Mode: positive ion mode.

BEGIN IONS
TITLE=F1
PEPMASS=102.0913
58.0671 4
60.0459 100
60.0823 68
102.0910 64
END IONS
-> Best ion formula, uncertain: C5H12NO+. Eluted at 522 s.

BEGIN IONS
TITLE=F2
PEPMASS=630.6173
250.2549 2
252.2682 4 C17H34N+
262.2519 6 C18H32N+
264.2678 41 C18H34N+
282.2779 6 C18H36NO+
391.2813 2
586.5883 2 C40H76NO+ loss of C2H4O
600.6040 3 C41H78NO+ loss of CH2O
604.5344 18
604.6021 24 C40H78NO2+ loss of C2H2
605.3184 5
612.6096 10 C42H78NO+ loss of H2O
613.4451 3
630.6181 100 C42H80NO2+ (precursor)
END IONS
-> Best ion formula, uncertain: C42H80NO2+. Likely class: Sphingolipids. This scan alone may not settle the call. Eluted at 515 s.

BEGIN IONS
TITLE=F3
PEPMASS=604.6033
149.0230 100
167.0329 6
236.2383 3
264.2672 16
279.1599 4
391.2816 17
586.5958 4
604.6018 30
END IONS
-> Best ion formula, uncertain: C40H78NO2+. Much of the strong signal is not assigned to this ion. Eluted at 515 s.

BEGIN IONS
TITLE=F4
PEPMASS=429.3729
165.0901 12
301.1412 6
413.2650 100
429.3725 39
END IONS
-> The ion is C29H49O2+. This scan alone may not settle the call. Much of the strong signal is not assigned to this ion. Eluted at 517 s.

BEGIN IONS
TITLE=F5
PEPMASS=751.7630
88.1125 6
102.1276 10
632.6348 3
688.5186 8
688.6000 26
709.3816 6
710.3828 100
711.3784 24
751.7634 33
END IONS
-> By mass alone: 102.1276 C6H16N+, 88.1125 C5H14N+. Formula: undetermined. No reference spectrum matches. Eluted at 541 s.

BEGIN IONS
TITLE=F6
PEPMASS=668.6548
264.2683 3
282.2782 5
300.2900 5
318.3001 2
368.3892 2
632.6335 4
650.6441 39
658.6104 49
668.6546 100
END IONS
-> The ion is C42H86NO4+. Eluted at 525 s.

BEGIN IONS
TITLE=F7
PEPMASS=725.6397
59.0619 11
335.1282 9
383.3159 11 C23H43O4+
411.3471 18 C25H47O4+
413.2672 4
439.3765 41 C27H51O4+
467.4086 83 C29H55O4+
473.4019 4
495.4422 12 C31H59O4+
523.4713 12 C33H63O4+
529.4645 6
551.5054 5 C35H67O4+
684.6124 100 C41H82NO6+ loss of C2H3N
725.6452 49 C43H85N2O6+ (precursor)
END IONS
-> Best ion formula, uncertain: C43H85N2O6+. Another ion of the same compound would help confirm this. Eluted at 551 s.

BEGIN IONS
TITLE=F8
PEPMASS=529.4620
139.1210 3
149.0216 3 C8H5O3+
161.0951 2 C11H13O+
203.1065 2 C13H15O2+
219.1709 7
221.1169 3 C13H17O3+
233.1834 3
235.1704 11 C15H23O2+
259.1700 4 C17H23O2+
417.3368 3 C27H45O3+
487.4468 12 C33H59O2+ loss of C2H2O
512.3511 8
512.4688 2
529.4606 100 C35H61O3+ (precursor)
END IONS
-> Best ion formula, uncertain: C35H61O3+. Eluted at 544 s.
Candidates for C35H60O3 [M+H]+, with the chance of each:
  0.12 CCCCCCCCCCCCCCCCCCOC(=O)C=Cc1cc(C(C)(C)C)c(O)c(C(C)(C)C)c1
  0.88 none of these

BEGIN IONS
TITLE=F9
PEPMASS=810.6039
184.0721 13 C5H15NO4P+
391.3196 1 C25H43O3+
597.4860 2
627.5283 1
669.6158 7 C45H81O3+
720.5797 1
721.4725 2
735.7335 1
751.5250 2 C43H76O8P+ loss of C3H9N
780.5509 14 C44H79NO8P+ loss of C2H6
780.6451 1
810.6014 100 C46H85NO8P+ (precursor)
END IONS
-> C46H85NO8P+; most likely C46H84NO8P as [M+H]+. No structure assigned. Likely class: Glycerophospholipids. This scan alone may not settle the call. Eluted at 513 s.

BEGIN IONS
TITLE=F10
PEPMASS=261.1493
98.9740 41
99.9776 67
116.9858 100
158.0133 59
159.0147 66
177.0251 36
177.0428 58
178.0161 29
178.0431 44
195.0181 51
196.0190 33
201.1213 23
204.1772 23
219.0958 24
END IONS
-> The ion is C16H21O3+. Another ion of the same compound would help confirm this. Much of the strong signal is not assigned to this ion. Eluted at 514 s.

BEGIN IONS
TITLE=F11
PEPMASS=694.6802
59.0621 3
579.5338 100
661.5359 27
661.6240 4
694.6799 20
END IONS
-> Likely inorganic or metal-containing ion. Eluted at 528 s.

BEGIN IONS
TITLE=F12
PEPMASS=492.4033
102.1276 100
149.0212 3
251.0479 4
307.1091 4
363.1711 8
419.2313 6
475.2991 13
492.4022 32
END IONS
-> The ion is C30H54NO4+. This scan alone may not settle the call. Eluted at 523 s.

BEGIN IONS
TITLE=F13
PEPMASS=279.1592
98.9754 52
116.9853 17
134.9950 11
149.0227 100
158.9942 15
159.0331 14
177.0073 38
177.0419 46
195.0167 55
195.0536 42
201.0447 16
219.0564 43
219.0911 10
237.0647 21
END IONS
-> C16H23O4+; most likely C16H22O4 as [M+H]+. No structure assigned. Much of the strong signal is not assigned to this ion. Eluted at 532 s.

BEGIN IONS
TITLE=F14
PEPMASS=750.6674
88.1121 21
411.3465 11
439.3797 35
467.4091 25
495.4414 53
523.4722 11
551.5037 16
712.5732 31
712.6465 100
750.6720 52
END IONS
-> By mass alone: 88.1121 C5H14N+. Formula candidates: C46H88NO6+ (76% of fragment height). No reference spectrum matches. Eluted at 573 s.

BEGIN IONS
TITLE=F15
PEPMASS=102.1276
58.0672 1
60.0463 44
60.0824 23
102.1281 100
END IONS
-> Best ion formula, uncertain: C6H16N+. Eluted at 532 s.

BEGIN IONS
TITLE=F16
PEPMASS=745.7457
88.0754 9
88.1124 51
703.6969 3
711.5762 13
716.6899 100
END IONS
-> By mass alone: 88.1124 C5H14N+, 88.0754 C4H10NO+. Formula: undetermined. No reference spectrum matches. Eluted at 557 s.

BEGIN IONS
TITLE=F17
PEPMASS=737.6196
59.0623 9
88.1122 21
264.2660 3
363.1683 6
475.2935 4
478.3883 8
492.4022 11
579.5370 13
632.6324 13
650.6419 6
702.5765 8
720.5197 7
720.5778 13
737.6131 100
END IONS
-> Mass differences fit H2O + NH3 to 702.5765. By mass alone: 88.1122 C5H14N+. Formula: undetermined. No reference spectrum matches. Eluted at 534 s.

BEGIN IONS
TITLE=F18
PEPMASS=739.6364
59.0613 14 C2H7N2+
282.2836 4
295.2246 5 C18H31O3+
369.3501 74
370.3566 6
371.3624 3
413.2641 5 C26H37O4+
581.5358 4
663.5724 12 C45H75O3+ loss of C2H8N2O
680.5068 5
698.5963 100
698.6989 7
722.5144 4
739.6318 98 C47H83N2O4+ (precursor)
END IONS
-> Best ion formula, uncertain: C47H83N2O4+. Another ion of the same compound would help confirm this. Eluted at 517 s.

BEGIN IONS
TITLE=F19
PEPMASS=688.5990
133.0854 1
268.2989 3 C18H38N+
340.3572 1 C22H46NO+
367.3370 1 C27H43+
369.3523 3 C27H45+
503.3065 3
573.5630 1 C39H73O2+
590.6246 5 C40H80NO+ loss of C2H3KO2
608.3865 1
608.5635 2
608.5837 1
608.6328 16 C40H82NO2+ loss of C2HKO
671.5162 1
688.5997 100 C42H83KNO3+ (precursor)
END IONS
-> Tentatively the lipid Cer 42:1;O2 (C42H83NO3, [M+K]+). Another ion of the same compound would help confirm this. Eluted at 540 s.

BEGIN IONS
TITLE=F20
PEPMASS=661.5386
383.3158 7
411.3479 7 C25H47O4+
439.3784 28
461.3554 1
467.4098 4
495.4377 8
523.4705 2
591.3683 1
645.4437 19
656.4756 1
656.5791 27
659.4254 1
661.5366 100 C39H74NaO6+ (precursor)
END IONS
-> Best ion formula, uncertain: C39H74NaO6+. Eluted at 528 s.

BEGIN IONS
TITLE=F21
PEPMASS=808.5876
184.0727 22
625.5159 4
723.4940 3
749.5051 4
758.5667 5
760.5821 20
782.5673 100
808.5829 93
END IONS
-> The ion is C44H84NNaO8P+. Eluted at 575 s.

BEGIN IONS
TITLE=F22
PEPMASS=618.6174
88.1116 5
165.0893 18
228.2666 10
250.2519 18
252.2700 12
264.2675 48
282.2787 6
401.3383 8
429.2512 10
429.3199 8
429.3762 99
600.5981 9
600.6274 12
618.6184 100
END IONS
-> Best ion formula, uncertain: C41H80NO2+. Eluted at 527 s.

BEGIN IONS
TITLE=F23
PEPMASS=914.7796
184.0726 6
597.4882 11 C39H65O4+
599.5038 23 C39H67O4+
601.5167 8 C39H69O4+
617.5127 4
872.7086 6
879.7449 100 C57H99O6+ loss of H2O + NH3
880.7183 92
897.7537 5 C57H101O7+ loss of NH3
914.7787 73 C57H104NO7+ (precursor)
END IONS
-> Best ion formula, uncertain: C57H104NO7+. Eluted at 546 s.

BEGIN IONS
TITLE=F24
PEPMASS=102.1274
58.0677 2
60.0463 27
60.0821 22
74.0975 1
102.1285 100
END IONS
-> Best ion formula, uncertain: C6H16N+. Eluted at 574 s.

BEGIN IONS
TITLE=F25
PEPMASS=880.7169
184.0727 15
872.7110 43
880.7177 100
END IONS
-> Best ion formula, uncertain: C52H99NO7P+. Eluted at 546 s.

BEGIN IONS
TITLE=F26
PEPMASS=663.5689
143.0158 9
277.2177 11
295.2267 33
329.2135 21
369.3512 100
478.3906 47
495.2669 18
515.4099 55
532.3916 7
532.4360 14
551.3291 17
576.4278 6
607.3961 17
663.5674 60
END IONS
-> C45H75O3+; most likely C45H74O3 as [M+H]+. No structure assigned. Eluted at 572 s.

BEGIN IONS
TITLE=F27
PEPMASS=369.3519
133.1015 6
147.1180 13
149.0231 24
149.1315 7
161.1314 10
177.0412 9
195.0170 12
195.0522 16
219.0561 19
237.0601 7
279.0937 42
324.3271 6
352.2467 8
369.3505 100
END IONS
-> The ion is C27H45+. This scan alone may not settle the call. Eluted at 514 s.

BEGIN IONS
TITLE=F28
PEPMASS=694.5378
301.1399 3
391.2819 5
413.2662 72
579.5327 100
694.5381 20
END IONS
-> The ion is C37H77NO8P+. Eluted at 575 s.

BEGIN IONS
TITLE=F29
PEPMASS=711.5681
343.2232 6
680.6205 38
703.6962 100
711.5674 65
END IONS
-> Best ion formula, uncertain: C47H76NaO3+. This scan alone may not settle the call. Much of the strong signal is not assigned to this ion. Eluted at 556 s.

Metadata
Organism or sample type: Mus musculus
Time: 10 months
Material: plasma
Treatment: maternal Mediterranean diet plus BPA
Project: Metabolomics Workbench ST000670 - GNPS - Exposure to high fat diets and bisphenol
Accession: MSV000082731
